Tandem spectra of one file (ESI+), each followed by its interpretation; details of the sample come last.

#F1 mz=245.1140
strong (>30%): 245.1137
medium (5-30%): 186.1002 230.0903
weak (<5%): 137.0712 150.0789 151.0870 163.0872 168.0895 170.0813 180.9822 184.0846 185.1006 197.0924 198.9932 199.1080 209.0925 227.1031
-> [M+H]+ of C10H16N2O5, probably Palythine, COC1=C(NCC(=O)O)CC(O)(CO)CC1=N. Likely class: Carboxylic acids and derivatives. tR 0.8 min.
Chance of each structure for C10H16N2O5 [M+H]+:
  Palythine, COC1=C(NCC(=O)O)CC(O)(CO)CC1=N: 0.79
  none of these: 0.21
Peak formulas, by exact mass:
  137.0712: C7H9N2O+
  151.0870: C8H11N2O+
  197.0924: C9H13N2O3+
  199.1080: C9H15N2O3+
  209.0925: C10H13N2O3+
  227.1031: C10H15N2O4+
  230.0903: C9H14N2O5+•
  245.1137: C10H17N2O5+ precursor

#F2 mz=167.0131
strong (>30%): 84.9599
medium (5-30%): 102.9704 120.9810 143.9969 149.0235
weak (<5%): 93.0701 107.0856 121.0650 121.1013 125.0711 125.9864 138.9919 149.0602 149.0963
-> Likely inorganic or metal-containing ion. tR 0.9 min.

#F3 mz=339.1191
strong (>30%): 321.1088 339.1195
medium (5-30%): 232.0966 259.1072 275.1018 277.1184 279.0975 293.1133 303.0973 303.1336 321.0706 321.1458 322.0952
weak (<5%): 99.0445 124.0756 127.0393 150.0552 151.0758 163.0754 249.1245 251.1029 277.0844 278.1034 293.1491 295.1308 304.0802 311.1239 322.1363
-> Likely formula C15H18N2O7 ([M+H]+, ion C15H19N2O7+). tR 1.1 min.
Peak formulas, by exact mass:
  99.0445: C5H7O2+
  124.0756: C7H10NO+
  127.0393: C6H7O3+
  150.0552: C8H8NO2+
  151.0758: C9H11O2+
  163.0754: C10H11O2+
  232.0966: C13H14NO3+
  249.1245: C13H17N2O3+
  251.1029: C12H15N2O4+
  259.1072: C14H15N2O3+
  277.1184: C14H17N2O4+
  278.1034: C14H16NO5+
  279.0975: C13H15N2O5+
  293.1133: C14H17N2O5+
  303.0973: C15H15N2O5+
  311.1239: C14H19N2O6+
  321.1088: C15H17N2O6+
  339.1195: C15H19N2O7+ precursor

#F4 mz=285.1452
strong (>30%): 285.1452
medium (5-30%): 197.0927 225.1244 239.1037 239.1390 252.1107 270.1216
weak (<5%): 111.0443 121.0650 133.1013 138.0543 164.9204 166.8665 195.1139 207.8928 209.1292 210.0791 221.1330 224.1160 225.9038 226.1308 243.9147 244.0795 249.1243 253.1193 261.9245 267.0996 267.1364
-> [M+H]+ of C13H20N2O5, probably Palythene, CC=CNC1=C(OC)C(=NCC(=O)O)CC(O)(CO)C1. tR 0.8 min.
Chance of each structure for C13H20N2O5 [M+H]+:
  Palythene, CC=CNC1=C(OC)C(=NCC(=O)O)CC(O)(CO)C1: 0.73
  none of these: 0.27
Peak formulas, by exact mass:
  111.0443: C6H7O2+
  121.0650: C8H9O+
  133.1013: C10H13+
  138.0543: C7H8NO2+
  195.1139: C10H15N2O2+
  197.0927: C9H13N2O3+
  209.1292: C11H17N2O2+
  224.1160: C11H16N2O3+•
  225.1244: C11H17N2O3+
  226.1308: C11H18N2O3+•
  239.1037: C11H15N2O4+
  239.1390: C12H19N2O3+
  249.1243: C13H17N2O3+
  252.1107: C12H16N2O4+•
  253.1193: C12H17N2O4+
  270.1216: C12H18N2O5+•
  285.1452: C13H21N2O5+ precursor

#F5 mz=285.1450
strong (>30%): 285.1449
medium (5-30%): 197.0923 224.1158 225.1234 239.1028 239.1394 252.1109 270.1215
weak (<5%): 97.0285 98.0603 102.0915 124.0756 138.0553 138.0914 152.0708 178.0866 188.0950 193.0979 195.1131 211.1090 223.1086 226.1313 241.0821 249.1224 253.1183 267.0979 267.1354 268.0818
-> [M+H]+ of C13H20N2O5, probably Palythene, CC=CNC1=C(OC)C(=NCC(=O)O)CC(O)(CO)C1. Likely class: Carboxylic acids and derivatives. tR 0.9 min.
Chance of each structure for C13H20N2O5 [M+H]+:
  Palythene, CC=CNC1=C(OC)C(=NCC(=O)O)CC(O)(CO)C1: 0.76
  none of these: 0.24
Peak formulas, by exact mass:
  97.0285: C5H5O2+
  124.0756: C7H10NO+
  138.0553: C7H8NO2+
  138.0914: C8H12NO+
  178.0866: C10H12NO2+
  193.0979: C10H13N2O2+
  195.1131: C10H15N2O2+
  197.0923: C9H13N2O3+
  223.1086: C11H15N2O3+
  224.1158: C11H16N2O3+•
  225.1234: C11H17N2O3+
  226.1313: C11H18N2O3+•
  239.1028: C11H15N2O4+
  239.1394: C12H19N2O3+
  241.0821: C10H13N2O5+
  252.1109: C12H16N2O4+•
  253.1183: C12H17N2O4+
  270.1215: C12H18N2O5+•
  285.1449: C13H21N2O5+ precursor

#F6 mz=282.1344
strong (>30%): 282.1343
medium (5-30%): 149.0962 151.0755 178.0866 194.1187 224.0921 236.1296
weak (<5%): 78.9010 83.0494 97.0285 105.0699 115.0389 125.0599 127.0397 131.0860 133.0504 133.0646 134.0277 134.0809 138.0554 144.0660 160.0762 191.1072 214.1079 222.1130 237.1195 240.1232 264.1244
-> Likely formula C14H19NO5 ([M+H]+, ion C14H20NO5+). Likely class: Carboxylic acids and derivatives. tR 0.8 min.
Chance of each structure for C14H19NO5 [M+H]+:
  CC(=O)CC(C)NC(Cc1ccc(O)c(O)c1)C(=O)O: 0.19
  none of these: 0.81
Peak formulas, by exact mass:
  83.0494: C5H7O+
  97.0285: C5H5O2+
  105.0699: C8H9+
  115.0389: C5H7O3+
  125.0599: C7H9O2+
  127.0397: C6H7O3+
  131.0860: C10H11+
  133.0504: C5H9O4+
  133.0646: C9H9O+
  134.0809: C5H12NO3+
  138.0554: C7H8NO2+
  144.0660: C6H10NO3+
  149.0962: C10H13O+
  151.0755: C9H11O2+
  160.0762: C10H10NO+
  178.0866: C10H12NO2+
  191.1072: C12H15O2+
  194.1187: C11H16NO2+
  214.1079: C10H16NO4+
  222.1130: C12H16NO3+
  224.0921: C11H14NO4+
  240.1232: C12H18NO4+
  282.1343: C14H20NO5+ precursor

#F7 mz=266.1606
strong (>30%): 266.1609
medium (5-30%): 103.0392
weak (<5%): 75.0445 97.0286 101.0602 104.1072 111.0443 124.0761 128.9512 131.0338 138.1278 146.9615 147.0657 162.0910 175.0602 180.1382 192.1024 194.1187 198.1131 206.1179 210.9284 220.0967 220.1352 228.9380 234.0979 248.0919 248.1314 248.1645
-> Neutral losses: C6H10O5 to 104.1072. By mass alone: 147.0657 C6H11O4+, 104.1072 C5H14NO+, 103.0392 C4H7O3+, 101.0602 C5H9O2+, 75.0445 C3H7O2+. Candidate ion formulas, none certain: C11H24NO6+ 0.34. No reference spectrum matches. tR 0.8 min.

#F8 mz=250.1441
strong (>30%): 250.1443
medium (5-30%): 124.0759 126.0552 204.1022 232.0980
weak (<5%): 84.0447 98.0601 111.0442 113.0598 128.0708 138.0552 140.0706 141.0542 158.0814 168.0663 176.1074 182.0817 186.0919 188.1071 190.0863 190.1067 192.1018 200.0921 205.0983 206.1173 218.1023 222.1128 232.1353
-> Composition C14H20NO3+; not identified further. tR 1.1 min.
Peak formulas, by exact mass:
  84.0447: C4H6NO+
  98.0601: C5H8NO+
  111.0442: C6H7O2+
  113.0598: C6H9O2+
  124.0759: C7H10NO+
  126.0552: C6H8NO2+
  128.0708: C6H10NO2+
  138.0552: C7H8NO2+
  140.0706: C7H10NO2+
  141.0542: C7H9O3+
  158.0814: C7H12NO3+
  168.0663: C8H10NO3+
  176.1074: C11H14NO+
  182.0817: C9H12NO3+
  186.0919: C12H12NO+
  188.1071: C12H14NO+
  190.0863: C11H12NO2+
  192.1018: C11H14NO2+
  204.1022: C12H14NO2+
  206.1173: C12H16NO2+
  222.1128: C12H16NO3+
  250.1443: C14H20NO3+ precursor

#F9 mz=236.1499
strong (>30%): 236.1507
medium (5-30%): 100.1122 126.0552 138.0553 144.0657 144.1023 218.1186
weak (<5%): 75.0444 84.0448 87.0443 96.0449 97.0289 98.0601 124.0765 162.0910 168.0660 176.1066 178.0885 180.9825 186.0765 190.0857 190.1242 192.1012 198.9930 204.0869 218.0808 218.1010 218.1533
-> Ion formula probably C10H22NO5+. Another ion of the same compound would help confirm this. tR 0.8 min.
Peak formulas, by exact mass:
  75.0444: C3H7O2+
  84.0448: C4H6NO+
  87.0443: C4H7O2+
  96.0449: C5H6NO+
  97.0289: C5H5O2+
  98.0601: C5H8NO+
  100.1122: C6H14N+
  124.0765: C7H10NO+
  126.0552: C6H8NO2+
  138.0553: C7H8NO2+
  144.1023: C7H14NO2+
  236.1507: C10H22NO5+ precursor

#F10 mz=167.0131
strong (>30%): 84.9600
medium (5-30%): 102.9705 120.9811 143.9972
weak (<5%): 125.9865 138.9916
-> Likely inorganic or metal-containing ion. tR 0.6 min.

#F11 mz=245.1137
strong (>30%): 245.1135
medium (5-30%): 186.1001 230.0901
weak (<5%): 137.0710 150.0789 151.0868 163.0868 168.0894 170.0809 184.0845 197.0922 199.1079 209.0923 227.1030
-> [M+H]+ of C10H16N2O5, probably Palythine, COC1=C(NCC(=O)O)CC(O)(CO)CC1=N. Likely class: Carboxylic acids and derivatives. tR 0.9 min.
Chance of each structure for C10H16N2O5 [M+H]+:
  Palythine, COC1=C(NCC(=O)O)CC(O)(CO)CC1=N: 0.79
  none of these: 0.21
Peak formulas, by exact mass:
  137.0710: C7H9N2O+
  151.0868: C8H11N2O+
  197.0922: C9H13N2O3+
  199.1079: C9H15N2O3+
  209.0923: C10H13N2O3+
  227.1030: C10H15N2O4+
  230.0901: C9H14N2O5+•
  245.1135: C10H17N2O5+ precursor

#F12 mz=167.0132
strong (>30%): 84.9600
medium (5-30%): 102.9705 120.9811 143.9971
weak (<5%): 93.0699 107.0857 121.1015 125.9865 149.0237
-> Likely inorganic or metal-containing ion. tR 0.8 min.

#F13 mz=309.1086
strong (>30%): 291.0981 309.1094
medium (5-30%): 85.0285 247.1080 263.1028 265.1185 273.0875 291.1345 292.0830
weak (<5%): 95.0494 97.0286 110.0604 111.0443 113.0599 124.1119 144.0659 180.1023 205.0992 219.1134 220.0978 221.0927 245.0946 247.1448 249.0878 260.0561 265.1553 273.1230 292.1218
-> Likely formula C14H16N2O6 ([M+H]+, ion C14H17N2O6+). tR 1.0 min.
Chance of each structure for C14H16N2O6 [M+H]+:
  Indicaxanthin, O=C([O-])C1=CC(=CC=[N+]2CCCC2C(=O)O)CC(C(=O)O)N1: 0.10
  none of these: 0.90
Peak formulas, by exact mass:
  85.0285: C4H5O2+
  95.0494: C6H7O+
  97.0286: C5H5O2+
  110.0604: C6H8NO+
  111.0443: C6H7O2+
  113.0599: C6H9O2+
  124.1119: C8H14N+
  144.0659: C6H10NO3+
  180.1023: C10H14NO2+
  219.1134: C12H15N2O2+
  220.0978: C12H14NO3+
  221.0927: C11H13N2O3+
  247.1080: C13H15N2O3+
  249.0878: C12H13N2O4+
  260.0561: C13H10NO5+
  263.1028: C13H15N2O4+
  265.1185: C13H17N2O4+
  273.0875: C14H13N2O4+
  291.0981: C14H15N2O5+
  309.1094: C14H17N2O6+ precursor

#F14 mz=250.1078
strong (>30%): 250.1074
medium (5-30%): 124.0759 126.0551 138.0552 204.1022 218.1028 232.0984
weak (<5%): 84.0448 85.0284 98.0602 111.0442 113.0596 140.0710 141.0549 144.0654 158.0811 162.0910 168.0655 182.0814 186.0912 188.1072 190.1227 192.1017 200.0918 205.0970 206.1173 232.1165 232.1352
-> Composition C13H16NO4+; not identified further. tR 1.1 min.
Peak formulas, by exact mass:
  84.0448: C4H6NO+
  85.0284: C4H5O2+
  98.0602: C5H8NO+
  111.0442: C6H7O2+
  113.0596: C6H9O2+
  124.0759: C7H10NO+
  126.0551: C6H8NO2+
  138.0552: C7H8NO2+
  140.0710: C7H10NO2+
  141.0549: C7H9O3+
  144.0654: C6H10NO3+
  158.0811: C7H12NO3+
  162.0910: C10H12NO+
  168.0655: C8H10NO3+
  182.0814: C9H12NO3+
  186.0912: C12H12NO+
  188.1072: C12H14NO+
  192.1017: C11H14NO2+
  200.0918: C9H14NO4+
  204.1022: C12H14NO2+
  206.1173: C12H16NO2+
  250.1074: C13H16NO4+ precursor

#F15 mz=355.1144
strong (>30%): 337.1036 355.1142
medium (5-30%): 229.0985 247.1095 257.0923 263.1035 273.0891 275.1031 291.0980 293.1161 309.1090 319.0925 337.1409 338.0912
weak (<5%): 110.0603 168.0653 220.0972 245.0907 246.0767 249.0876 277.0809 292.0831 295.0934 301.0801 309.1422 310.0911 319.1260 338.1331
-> Likely formula C15H18N2O8 ([M+H]+, ion C15H19N2O8+). tR 1.0 min.
Chance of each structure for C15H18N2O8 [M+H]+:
  O=C(O)CCCC(NC=CC1=CC(C(=O)O)=NC(C(=O)O)C1)C(=O)O (in silico): 0.08
  Nc1c(CC(=O)O)c(N)c(CC(=O)O)c(CC(=O)O)c1CCC(=O)O: 0.04
  Nc1c(CCC(=O)O)c(CC(=O)O)c(N)c(CC(=O)O)c1CC(=O)O: 0.03
  none of these: 0.85
Peak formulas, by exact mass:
  110.0603: C6H8NO+
  168.0653: C8H10NO3+
  220.0972: C12H14NO3+
  246.0767: C13H12NO4+
  249.0876: C12H13N2O4+
  257.0923: C14H13N2O3+
  263.1035: C13H15N2O4+
  275.1031: C14H15N2O4+
  291.0980: C14H15N2O5+
  295.0934: C13H15N2O6+
  309.1090: C14H17N2O6+
  319.0925: C15H15N2O6+
  337.1036: C15H17N2O7+
  355.1142: C15H19N2O8+ precursor

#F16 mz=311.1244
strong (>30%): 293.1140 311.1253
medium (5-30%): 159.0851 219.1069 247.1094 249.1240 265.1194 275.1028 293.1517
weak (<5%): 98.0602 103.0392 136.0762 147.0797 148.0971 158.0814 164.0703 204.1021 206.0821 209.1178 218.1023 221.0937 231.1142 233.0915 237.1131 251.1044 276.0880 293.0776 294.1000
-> Likely formula C14H18N2O6 ([M+H]+, ion C14H19N2O6+). tR 1.0 min.
Peak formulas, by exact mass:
  98.0602: C5H8NO+
  103.0392: C4H7O3+
  136.0762: C8H10NO+
  147.0797: C10H11O+
  148.0971: C6H14NO3+
  158.0814: C7H12NO3+
  164.0703: C9H10NO2+
  204.1021: C12H14NO2+
  206.0821: C11H12NO3+
  209.1178: C12H17O3+
  218.1023: C9H16NO5+
  233.0915: C12H13N2O3+
  237.1131: C13H17O4+
  249.1240: C13H17N2O3+
  265.1194: C13H17N2O4+
  275.1028: C14H15N2O4+
  276.0880: C14H14NO5+
  293.1140: C14H17N2O5+
  311.1253: C14H19N2O6+ precursor

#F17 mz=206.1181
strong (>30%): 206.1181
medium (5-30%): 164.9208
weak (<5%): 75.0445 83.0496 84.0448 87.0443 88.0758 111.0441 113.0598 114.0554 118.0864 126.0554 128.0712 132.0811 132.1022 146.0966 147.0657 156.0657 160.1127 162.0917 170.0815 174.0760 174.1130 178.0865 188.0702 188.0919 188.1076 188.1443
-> Composition C12H16NO2+; not identified further. A better scan would help confirm this. tR 0.7 min.

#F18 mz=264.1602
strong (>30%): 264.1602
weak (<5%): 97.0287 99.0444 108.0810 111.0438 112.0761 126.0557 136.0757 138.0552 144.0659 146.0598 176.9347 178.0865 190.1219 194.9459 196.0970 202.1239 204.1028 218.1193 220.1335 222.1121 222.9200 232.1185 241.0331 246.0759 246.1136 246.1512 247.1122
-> Ion formula probably C15H22NO3+. A better scan would help confirm this. tR 0.8 min.
Peak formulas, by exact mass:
  97.0287: C5H5O2+
  99.0444: C5H7O2+
  108.0810: C7H10N+
  111.0438: C6H7O2+
  112.0761: C6H10NO+
  126.0557: C6H8NO2+
  136.0757: C8H10NO+
  138.0552: C7H8NO2+
  144.0659: C6H10NO3+
  146.0598: C9H8NO+
  178.0865: C10H12NO2+
  190.1219: C12H16NO+
  196.0970: C10H14NO3+
  204.1028: C12H14NO2+
  220.1335: C13H18NO2+
  222.1121: C12H16NO3+
  264.1602: C15H22NO3+ precursor

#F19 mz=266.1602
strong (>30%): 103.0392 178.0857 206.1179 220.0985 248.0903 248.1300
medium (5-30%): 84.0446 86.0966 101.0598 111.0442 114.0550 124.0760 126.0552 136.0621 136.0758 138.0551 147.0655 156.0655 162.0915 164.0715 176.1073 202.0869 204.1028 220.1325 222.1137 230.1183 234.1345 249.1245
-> Reads as magnesium adduct ion (MgC14H23N2Na+). tR 1.0 min.

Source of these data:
Source given for the study: environmental samples
Acquired on: Q Exactive
Preparation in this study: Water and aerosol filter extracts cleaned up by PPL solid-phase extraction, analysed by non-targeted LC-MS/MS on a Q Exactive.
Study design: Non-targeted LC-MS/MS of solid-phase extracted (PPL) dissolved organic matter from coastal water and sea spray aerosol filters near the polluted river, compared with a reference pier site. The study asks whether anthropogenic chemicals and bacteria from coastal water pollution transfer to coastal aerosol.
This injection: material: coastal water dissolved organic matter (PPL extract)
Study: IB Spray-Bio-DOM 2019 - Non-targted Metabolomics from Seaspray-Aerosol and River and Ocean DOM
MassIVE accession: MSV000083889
